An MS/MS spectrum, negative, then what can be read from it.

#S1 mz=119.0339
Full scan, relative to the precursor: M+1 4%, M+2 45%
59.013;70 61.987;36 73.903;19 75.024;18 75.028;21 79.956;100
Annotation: The ion at 59.013 would be the monomer if this is a proton-bound dimer. Losses from the precursor: C2H4O2 to 59.013. Formula: undetermined. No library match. tR 63 s. Energy setting: 30.

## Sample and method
Organism or sample type: Mus musculus
MS platform: Thermo Q Exactive HF-X Orbitrap
Sample: material: Liver; treatment: fasting 18 h; method: HILIC negative mode; genotype: hepatic Pptc7 knockout; extract: acetonitrile/methanol/water 4/4/2
Project: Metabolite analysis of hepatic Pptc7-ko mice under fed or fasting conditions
